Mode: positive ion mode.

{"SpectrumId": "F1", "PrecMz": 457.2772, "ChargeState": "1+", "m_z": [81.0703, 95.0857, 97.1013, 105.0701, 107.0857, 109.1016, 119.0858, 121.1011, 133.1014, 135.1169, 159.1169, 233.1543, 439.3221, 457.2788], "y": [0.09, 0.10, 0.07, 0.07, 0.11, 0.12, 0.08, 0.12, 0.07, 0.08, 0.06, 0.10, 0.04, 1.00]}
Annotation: Low-mass fragments fit 159.1169 C12H15+, 135.1169 C10H15+, 121.1011 C9H13+, 119.0858 C9H11+, 109.1016 C8H13+, 107.0857 C8H11+, 105.0701 C8H9+, 97.1013 C7H13+, 95.0857 C7H11+, 81.0703 C6H9+. tR 10.3 min.

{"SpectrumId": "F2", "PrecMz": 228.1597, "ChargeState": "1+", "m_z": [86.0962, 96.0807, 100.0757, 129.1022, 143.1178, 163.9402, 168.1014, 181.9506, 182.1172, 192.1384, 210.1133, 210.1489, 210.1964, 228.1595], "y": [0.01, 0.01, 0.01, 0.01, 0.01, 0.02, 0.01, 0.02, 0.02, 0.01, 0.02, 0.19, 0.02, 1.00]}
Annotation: No annotation. tR 1.0 min.

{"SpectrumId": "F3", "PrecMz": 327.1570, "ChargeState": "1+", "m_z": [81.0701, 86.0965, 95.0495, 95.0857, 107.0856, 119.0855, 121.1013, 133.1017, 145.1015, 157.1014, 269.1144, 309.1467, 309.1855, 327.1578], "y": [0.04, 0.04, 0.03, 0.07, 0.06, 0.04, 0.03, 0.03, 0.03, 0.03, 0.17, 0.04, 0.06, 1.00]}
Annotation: Low-mass fragments fit 121.1013 C9H13+, 119.0855 C9H11+, 107.0856 C8H11+, 95.0857 C7H11+, 95.0495 C6H7O+, 86.0965 C5H12N+, 81.0701 C6H9+. Possible markers: 86.0965 (leucine or isoleucine immonium). tR 8.5 min.

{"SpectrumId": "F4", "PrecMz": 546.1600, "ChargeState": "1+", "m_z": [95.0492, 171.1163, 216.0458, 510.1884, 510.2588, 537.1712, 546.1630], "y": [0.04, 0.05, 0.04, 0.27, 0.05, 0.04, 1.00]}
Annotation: Low-mass fragments fit 171.1163 C13H15+, 95.0492 C6H7O+. tR 8.3 min.

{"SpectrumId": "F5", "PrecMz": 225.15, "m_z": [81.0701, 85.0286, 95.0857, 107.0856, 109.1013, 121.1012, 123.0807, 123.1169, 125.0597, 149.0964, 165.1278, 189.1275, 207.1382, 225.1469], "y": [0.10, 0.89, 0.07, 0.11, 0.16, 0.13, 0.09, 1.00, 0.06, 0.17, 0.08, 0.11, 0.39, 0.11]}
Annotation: Low-mass fragments fit 165.1278 C11H17O+, 149.0964 C10H13O+, 123.1169 C9H15+, 123.0807 C8H11O+, 121.1012 C9H13+, 109.1013 C8H13+, 107.0856 C8H11+, 95.0857 C7H11+, 85.0286 C4H5O2+, 81.0701 C6H9+. tR 7.5 min.

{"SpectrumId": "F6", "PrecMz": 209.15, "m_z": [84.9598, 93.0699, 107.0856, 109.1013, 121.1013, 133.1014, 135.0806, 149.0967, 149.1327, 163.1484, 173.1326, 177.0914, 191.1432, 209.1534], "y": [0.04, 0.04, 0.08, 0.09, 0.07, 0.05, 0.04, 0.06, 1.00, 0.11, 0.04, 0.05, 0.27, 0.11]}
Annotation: No annotation. tR 7.7 min.

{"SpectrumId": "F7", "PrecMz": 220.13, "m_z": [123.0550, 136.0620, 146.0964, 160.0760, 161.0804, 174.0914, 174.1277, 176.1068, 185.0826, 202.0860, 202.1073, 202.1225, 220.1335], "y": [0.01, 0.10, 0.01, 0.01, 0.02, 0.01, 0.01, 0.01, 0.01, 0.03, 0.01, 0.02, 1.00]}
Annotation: Low-mass fragments fit 146.0964 C10H12N+, 136.0620 C5H6N5+. Possible markers: 136.0620 (protonated adenine). tR 2.3 min.

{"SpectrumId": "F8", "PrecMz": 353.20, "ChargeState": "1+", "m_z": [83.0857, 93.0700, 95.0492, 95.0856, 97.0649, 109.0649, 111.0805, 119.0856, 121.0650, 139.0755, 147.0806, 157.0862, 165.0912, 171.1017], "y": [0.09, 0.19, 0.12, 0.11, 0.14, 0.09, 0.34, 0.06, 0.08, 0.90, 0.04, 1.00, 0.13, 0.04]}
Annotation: Low-mass fragments fit 121.0650 C8H9O+, 119.0856 C9H11+, 111.0805 C7H11O+, 109.0649 C7H9O+, 97.0649 C6H9O+, 95.0856 C7H11+, 95.0492 C6H7O+, 93.0700 C7H9+, 83.0857 C6H11+. tR 6.9 min.

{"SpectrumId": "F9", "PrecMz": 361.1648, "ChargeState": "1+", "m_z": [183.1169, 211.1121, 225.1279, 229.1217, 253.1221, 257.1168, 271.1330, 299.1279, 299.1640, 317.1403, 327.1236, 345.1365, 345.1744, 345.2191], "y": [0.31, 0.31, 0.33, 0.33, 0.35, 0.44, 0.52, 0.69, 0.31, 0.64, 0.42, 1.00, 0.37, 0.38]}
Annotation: No confident match or formula. tR 4.5 min.

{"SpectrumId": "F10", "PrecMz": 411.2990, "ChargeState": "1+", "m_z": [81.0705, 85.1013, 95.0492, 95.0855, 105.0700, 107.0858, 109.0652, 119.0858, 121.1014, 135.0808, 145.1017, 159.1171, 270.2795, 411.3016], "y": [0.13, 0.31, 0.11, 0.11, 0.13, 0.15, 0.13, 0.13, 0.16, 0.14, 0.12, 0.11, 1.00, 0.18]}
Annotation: Low-mass fragments fit 159.1171 C12H15+, 135.0808 C9H11O+, 121.1014 C9H13+, 119.0858 C9H11+, 109.0652 C7H9O+, 107.0858 C8H11+, 105.0700 C8H9+, 95.0855 C7H11+, 95.0492 C6H7O+, 85.1013 C6H13+, 81.0705 C6H9+. tR 9.2 min.

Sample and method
Source given for the study: environmental samples
Acquired on: Q Exactive
Study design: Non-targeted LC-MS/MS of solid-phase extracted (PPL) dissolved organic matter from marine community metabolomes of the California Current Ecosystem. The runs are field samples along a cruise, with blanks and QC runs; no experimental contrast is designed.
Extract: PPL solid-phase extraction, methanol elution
Latitude and longitude as deposited: 34.85 N, 121.46 W
Method: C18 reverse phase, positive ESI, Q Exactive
Material: seawater dissolved organic matter
Study: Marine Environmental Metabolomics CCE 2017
